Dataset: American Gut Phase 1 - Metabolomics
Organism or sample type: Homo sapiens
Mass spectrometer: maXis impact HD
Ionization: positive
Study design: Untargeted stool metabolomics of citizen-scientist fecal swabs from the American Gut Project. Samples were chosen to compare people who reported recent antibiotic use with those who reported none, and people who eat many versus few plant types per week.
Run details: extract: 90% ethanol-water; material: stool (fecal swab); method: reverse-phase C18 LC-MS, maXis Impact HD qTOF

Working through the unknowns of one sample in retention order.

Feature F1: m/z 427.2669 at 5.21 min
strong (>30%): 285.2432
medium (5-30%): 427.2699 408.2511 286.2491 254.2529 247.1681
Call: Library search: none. Formula: undetermined.

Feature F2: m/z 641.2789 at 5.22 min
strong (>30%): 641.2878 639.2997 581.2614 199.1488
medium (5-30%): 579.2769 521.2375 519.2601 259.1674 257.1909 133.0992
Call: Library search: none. Formula: undetermined.

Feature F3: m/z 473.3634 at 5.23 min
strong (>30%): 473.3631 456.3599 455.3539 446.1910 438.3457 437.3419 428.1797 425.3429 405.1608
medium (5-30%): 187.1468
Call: Ion formula C30H49O4+; adduct and structure open.

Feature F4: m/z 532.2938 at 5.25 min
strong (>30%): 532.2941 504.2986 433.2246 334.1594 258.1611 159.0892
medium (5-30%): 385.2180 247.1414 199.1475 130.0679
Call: Tentative composition C30H38N5O4+. A better scan would help confirm this.
Peak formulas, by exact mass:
  532.2941 = C30H38N5O4+ precursor
  504.2986 = C29H38N5O3+ loss of CO
  433.2246 = C25H29N4O3+ loss of C5H9NO
  385.2180 = C27H29O2+
  258.1611 = C15H20N3O+
  247.1414 = C9H19N4O4+
  199.1475 = C15H19+

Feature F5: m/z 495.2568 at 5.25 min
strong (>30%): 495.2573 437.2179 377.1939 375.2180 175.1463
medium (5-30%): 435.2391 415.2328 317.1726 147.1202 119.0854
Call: Tentative composition C24H40NaO9+. A better scan would help confirm this.
Peak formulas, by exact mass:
  495.2573 = C24H40NaO9+ precursor
  435.2391 = C24H35O7+ loss of H5NaO2
  415.2328 = C21H35O8+ loss of C3H5NaO
  377.1939 = C19H30NaO6+
  375.2180 = C22H31O5+
  317.1726 = C17H26NaO4+
  119.0854 = C9H11+

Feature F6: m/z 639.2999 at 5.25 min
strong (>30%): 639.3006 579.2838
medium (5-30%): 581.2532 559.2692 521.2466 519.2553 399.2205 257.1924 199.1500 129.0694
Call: Tentative composition C30H48NaO13+. A better scan would help confirm this.

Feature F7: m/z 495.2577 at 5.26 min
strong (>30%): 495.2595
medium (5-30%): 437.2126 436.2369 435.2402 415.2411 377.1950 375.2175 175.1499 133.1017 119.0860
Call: Tentative composition C24H40NaO9+.

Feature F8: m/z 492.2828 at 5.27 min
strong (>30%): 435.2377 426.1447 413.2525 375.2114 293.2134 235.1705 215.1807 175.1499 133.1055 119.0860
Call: Tentative composition C30H36F2N3O+.
Peak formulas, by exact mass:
  435.2377 = C28H31F2NO+•
  375.2114 = C26H28FO+
  293.2134 = C21H27N+•
  175.1499 = C10H20FO+
